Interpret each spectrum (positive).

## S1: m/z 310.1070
182.0598 7 C12H8NO+
210.0546 21 C13H8NO2+
210.0910 12 C14H12NO+
238.0857 100 C15H12NO2+ (loss of C3H4O2)
239.0892 15
282.0759 14 C16H12NO4+ (loss of C2H4)
310.1068 75 C18H16NO4+ precursor
Assignment: Tentative composition C18H16NO4+. tR 242 s.

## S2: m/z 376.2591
125.0701 5 C6H9N2O+
209.1273 17 C11H17N2O2+
218.1289 7 C12H16N3O+
275.1741 9 C16H23N2O2+
292.2013 20 C16H26N3O2+ (loss of C5H8O)
293.1888 7
302.1876 14 C19H26O3+•
376.2593 100 C21H34N3O3+ precursor
Assignment: [M+H]+ of C21H33N3O3; best candidate, uncertain: CC(C)(C)C(=O)Nc1cc(NC(=O)C(C)(C)C)cc(NC(=O)C(C)(C)C)c1. tR 573 s.
Ranked candidates for C21H33N3O3 [M+H]+: 0.69 CC(C)(C)C(=O)Nc1cc(NC(=O)C(C)(C)C)cc(NC(=O)C(C)(C)C)c1; 0.31 not listed

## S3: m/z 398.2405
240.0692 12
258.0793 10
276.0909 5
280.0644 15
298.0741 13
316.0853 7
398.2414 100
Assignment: Ion formula C21H33N3NaO3+; adduct and structure open. Another ion of the same compound would help confirm this. tR 573 s.

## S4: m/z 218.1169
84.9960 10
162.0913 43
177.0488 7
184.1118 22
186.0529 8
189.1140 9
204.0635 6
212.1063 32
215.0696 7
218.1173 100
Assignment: Tentative composition C13H16NO2+. tR 574 s.

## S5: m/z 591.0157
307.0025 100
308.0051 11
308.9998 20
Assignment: Ion formula C20H18Cl2N8NaO4S2+; adduct and structure open. tR 260 s.

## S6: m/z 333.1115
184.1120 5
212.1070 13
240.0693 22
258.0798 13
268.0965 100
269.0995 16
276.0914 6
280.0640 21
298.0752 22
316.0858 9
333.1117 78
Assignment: Reads as metal adduct ion. tR 576 s.

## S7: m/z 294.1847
84.0803 13 C5H10N+
84.9594 7
115.0533 5 C9H7+
153.0688 11 C12H9+
179.0851 7 C14H11+
191.0855 14 C15H11+
203.0867 9
205.1010 24 C16H13+ (loss of C4H11NO)
215.0849 37
216.0924 77 C17H12+•
217.0965 11
229.1011 7
231.1163 39 C18H15+ (loss of C2H9NO)
276.1743 100 C20H22N+ (loss of H2O)
277.1788 18
294.1848 68 C20H24NO+ precursor
Assignment: [M+H]+ of C20H23NO; best candidate, uncertain: E-10-Hydroxyamitriptyline, CN(C)CCC=C1c2ccccc2CC(O)c2ccccc21. tR 343 s.
Ranked candidates for C20H23NO [M+H]+: 0.70 E-10-Hydroxyamitriptyline, CN(C)CCC=C1c2ccccc2CC(O)c2ccccc21; 0.04 CN(C)CCCC1(O)c2ccccc2C=Cc2ccccc21; 0.03 CN(C)CCCC1(O)C=c2ccccc2=Cc2ccccc21; 0.23 not listed

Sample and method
Species: Burkholderia
Acquired on: impact
Preparation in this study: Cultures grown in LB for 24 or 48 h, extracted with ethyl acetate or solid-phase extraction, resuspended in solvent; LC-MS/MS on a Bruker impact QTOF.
This injection: run type: standard; medium: LB
Title: Burkholderia trimethoprim LB
